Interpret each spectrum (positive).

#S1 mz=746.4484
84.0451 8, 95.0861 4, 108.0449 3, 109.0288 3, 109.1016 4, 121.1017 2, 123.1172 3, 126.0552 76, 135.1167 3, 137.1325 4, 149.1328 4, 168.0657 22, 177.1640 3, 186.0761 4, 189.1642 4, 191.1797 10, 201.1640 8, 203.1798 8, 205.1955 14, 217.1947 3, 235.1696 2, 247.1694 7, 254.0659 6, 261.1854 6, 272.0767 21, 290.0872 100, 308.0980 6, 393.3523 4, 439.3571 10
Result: Ranked ion formulas (unconfirmed): C41H64NO11+ 0.65. Assuming C41H64NO11+: peaks explained: 439.3571 C30H47O2+, 393.3523 C29H45+, 308.0980 C11H18NO9+, 290.0872 C11H16NO8+, 272.0767 C11H14NO7+, 261.1854 C17H25O2+, 254.0659 C11H12NO6+, 247.1694 C16H23O2+, 205.1955 C15H25+, 203.1798 C15H23+, 201.1640 C15H21+, 191.1797 C14H23+, 189.1642 C14H21+, 168.0657 C8H10NO3+, 149.1328 C11H17+, 126.0552 C6H8NO2+, 95.0861 C7H11+, 84.0451 C4H6NO+. It comes off at 6.1 min.

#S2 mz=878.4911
75.9887 3, 84.0450 5 "C4H6NO+", 109.1020 3, 126.0553 51 "C6H8NO2+", 128.1033 4, 168.0654 18 "C8H10NO3+", 191.1797 10 "C14H23+", 201.1641 9 "C15H21+", 203.1795 6 "C15H23+", 205.1956 5 "C15H25+", 243.9955 4, 247.1689 8 "C16H23O2+", 254.0658 5 "C11H12NO6+", 272.0758 19, 290.0873 100 "C11H16NO8+", 308.0968 11, 342.1993 3, 393.3517 4 "C29H45+", 436.4429 3, 439.3567 14 "C30H47O2+", 544.5856 4
Result: Best ion formula, uncertain: C46H72NO15+. It comes off at 6.1 min.

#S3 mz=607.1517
69.0343 8 "C4H5O+", 73.0291 11 "C3H5O2+", 81.0342 20 "C5H5O+", 83.0497 23 "C5H7O+", 85.0292 30 "C4H5O2+", 95.0498 14 "C6H7O+", 97.0288 15 "C5H5O2+", 99.0444 16 "C5H7O2+", 109.0289 52 "C6H5O2+", 111.0444 42 "C6H7O2+", 113.0596 9 "C6H9O2+", 115.0388 7 "C5H7O3+", 127.0394 100 "C6H7O3+", 145.0494 12 "C6H9O4+", 155.0341 7 "C7H7O4+", 157.0496 15 "C7H9O4+", 162.9368 7, 165.0539 7 "C9H9O3+", 169.0492 13 "C8H9O4+", 183.0654 8 "C9H11O4+", 191.0718 7, 197.0450 14 "C9H9O5+", 213.0390 31 "C9H9O6+", 219.0659 9 "C12H11O4+", 231.0504 10 "C9H11O7+", 235.0621 9, 237.0759 12 "C12H13O5+", 255.0852 10, 282.8426 7, 299.0404 8 "C12H11O9+", 333.9900 15, 334.0234 11, 341.2083 9, 445.0966 7 "C18H21O13+", 548.2817 7, 563.2842 10
Result: Best ion formula, uncertain: C24H31O18+. It comes off at 6.2 min.

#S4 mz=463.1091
69.0343 9 "C4H5O+", 81.0342 12 "C5H5O+", 83.0499 11 "C5H7O+", 85.0291 9 "C4H5O2+", 87.0085 2, 95.0497 6 "C6H7O+", 97.0288 3, 99.0445 3, 109.0288 10 "C6H5O2+", 111.0444 25 "C6H7O2+", 113.0600 4, 123.0442 3, 127.0395 12 "C6H7O3+", 129.0553 2, 137.0602 2, 151.0389 4, 157.0500 9 "C7H9O4+", 165.0550 3, 169.0501 2, 197.0443 7 "C9H9O5+", 207.0983 5, 213.0402 2, 231.0498 2, 237.0756 8 "C12H13O5+", 253.1411 3, 255.0864 3, 287.0552 100 "C15H11O6+", 445.1015 3
Result: Best ion formula, uncertain: C18H23O14+. Another ion of the same compound would help confirm this. It comes off at 6.2 min.

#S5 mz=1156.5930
84.0449 7 "C4H6NO+", 85.0290 4 "C4H5O2+", 97.0290 9 "C5H5O2+", 108.0446 2, 111.0444 4 "C6H7O2+", 115.0394 5 "C5H7O3+", 126.0553 44 "C6H8NO2+", 168.0657 18 "C8H10NO3+", 186.0764 2, 191.1795 4, 205.1961 4, 225.0760 5 "C11H13O5+", 247.1681 2, 254.0665 4, 272.0762 16 "C11H14NO7+", 290.0871 100 "C11H16NO8+", 308.0975 13 "C11H18NO9+", 393.3498 2, 422.1300 3, 439.3571 8 "C30H47O2+", 746.4525 4, 1058.4313 2
Result: Best ion formula, uncertain: C57H90NO23+. Another ion of the same compound would help confirm this. It comes off at 6.2 min.

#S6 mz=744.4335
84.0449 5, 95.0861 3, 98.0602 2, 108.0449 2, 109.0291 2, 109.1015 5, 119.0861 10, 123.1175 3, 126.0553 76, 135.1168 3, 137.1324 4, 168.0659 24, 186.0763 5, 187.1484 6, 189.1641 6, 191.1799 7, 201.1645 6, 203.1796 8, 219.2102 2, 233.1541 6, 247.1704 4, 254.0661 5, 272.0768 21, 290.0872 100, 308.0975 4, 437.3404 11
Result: Ranked ion formulas (unconfirmed): C41H62NO11+ 0.35. Fragments with one fitting formula: 168.0659 C8H10NO3+, 126.0553 C6H8NO2+, 119.0861 C9H11+, 84.0449 C4H6NO+. It comes off at 6.3 min.

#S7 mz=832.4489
84.0451 9 "C4H6NO+", 95.0861 9 "C7H11+", 108.0449 9 "C6H6NO+", 121.1012 6 "C9H13+", 123.1174 6 "C9H15+", 126.0552 89 "C6H8NO2+", 137.1329 5 "C10H17+", 138.0549 8 "C7H8NO2+", 149.1330 4 "C11H17+", 150.0088 4, 168.0659 45 "C8H10NO3+", 186.0766 8 "C8H12NO4+", 189.1641 6 "C14H21+", 191.1791 9 "C14H23+", 201.1645 6 "C15H21+", 203.1801 9 "C15H23+", 205.1954 18 "C15H25+", 212.0556 5 "C9H10NO5+", 235.0859 4, 254.0660 12 "C11H12NO6+", 261.1852 7 "C17H25O2+", 272.0767 41 "C11H14NO7+", 295.3344 5, 376.0877 100 "C14H18NO11+", 439.3573 13 "C30H47O2+", 550.7271 5, 576.4610 5, 747.3617 7 "C39H55O14+"
Result: C44H66NO14+; most likely C44H65NO14 as [M+H]+. No structure assigned. It comes off at 6.4 min.

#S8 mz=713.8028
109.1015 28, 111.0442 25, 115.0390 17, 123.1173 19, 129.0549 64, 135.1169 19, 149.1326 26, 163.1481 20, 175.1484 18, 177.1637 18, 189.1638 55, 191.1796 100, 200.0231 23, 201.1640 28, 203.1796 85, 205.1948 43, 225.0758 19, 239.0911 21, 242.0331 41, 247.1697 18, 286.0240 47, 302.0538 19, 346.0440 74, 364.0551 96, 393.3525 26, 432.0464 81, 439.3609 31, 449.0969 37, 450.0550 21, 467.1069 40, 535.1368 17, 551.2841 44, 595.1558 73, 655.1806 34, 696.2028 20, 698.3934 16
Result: Fragments with one fitting formula: 163.1481 C12H19+, 149.1326 C11H17+, 135.1169 C10H15+, 129.0549 C6H9O3+, 123.1173 C9H15+, 115.0390 C5H7O3+, 111.0442 C6H7O2+, 109.1015 C8H13+. It comes off at 6.4 min.

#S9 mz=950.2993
84.0450 5 "C4H6NO+", 85.0289 3, 96.0188 3, 126.0552 41 "C6H8NO2+", 154.0797 3, 166.9012 4, 168.0657 25 "C8H10NO3+", 186.0762 6 "C8H12NO4+", 254.0658 9 "C11H12NO6+", 272.0763 43 "C11H14NO7+", 376.0876 100 "C14H18NO11+", 394.0988 10 "C14H20NO12+", 888.9475 5, 894.1375 4
Result: Best ion formula, uncertain: C36H56NO28+. It comes off at 6.5 min.

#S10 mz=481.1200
69.0342 14 "C4H5O+", 71.0501 8 "C4H7O+", 81.0342 32 "C5H5O+", 83.0497 13 "C5H7O+", 85.0289 31 "C4H5O2+", 97.0289 22 "C5H5O2+", 98.0717 6, 105.0186 15 "C3H5O4+", 109.0287 63 "C6H5O2+", 111.0444 23 "C6H7O2+", 127.0392 100 "C6H7O3+", 129.0547 15 "C6H9O3+", 145.0500 7 "C6H9O4+", 157.0499 17 "C7H9O4+", 165.0542 7 "C9H9O3+", 192.9178 7, 213.0390 23 "C9H9O6+", 231.0504 19 "C9H11O7+", 237.0759 16 "C12H13O5+", 317.0514 15 "C12H13O10+", 341.0894 7, 359.0621 8 "C14H15O11+", 445.0997 11 "C18H21O13+"
Result: Best ion formula, uncertain: C18H25O15+. It comes off at 6.6 min.

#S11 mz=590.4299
50.9402 5, 50.9461 4, 54.0445 4, 57.0708 13 "C4H9+", 71.0863 26 "C5H11+", 82.9433 5, 82.9888 6, 85.1018 23 "C6H13+", 87.0448 13 "C4H7O2+", 89.0603 92, 98.0235 5, 121.0651 15 "C8H9O+", 131.0706 10 "C6H11O3+", 133.0862 100, 134.1057 5, 165.0910 18 "C10H13O2+", 177.1131 29, 205.1286 5, 209.1187 6, 247.2057 24 "C17H27O+", 291.2321 52 "C19H31O2+", 297.9432 5, 334.0196 9, 334.0567 15, 334.1021 5, 335.2579 11, 414.8438 8, 446.0673 5, 447.2572 12, 549.9217 5, 573.4009 14 "C31H57O9+", 584.7756 6
Result: Tentatively CCCCCCCCCc1ccc(OCCOCCOCCOCCOCCOCCOCCOCCO)cc1 or a related isomer (C31H56O9, [M+NH4]+). It comes off at 7.0 min.
Structure candidates for C31H56O9 [M+NH4]+, most likely first: 42% CCCCCCCCCc1ccc(OCCOCCOCCOCCOCCOCCOCCOCCO)cc1; 7% CCCCCCC(C)(C)c1ccc(OCCOCCOCCOCCOCCOCCOCCOCCO)cc1; 3% CCC(C)CCC(CC)c1ccc(OCCOCCOCCOCCOCCOCCOCCOCCO)cc1; 48% something else

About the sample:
Organism: Mucuna pruriens
Instrument: Orbitrap Fusion
Sample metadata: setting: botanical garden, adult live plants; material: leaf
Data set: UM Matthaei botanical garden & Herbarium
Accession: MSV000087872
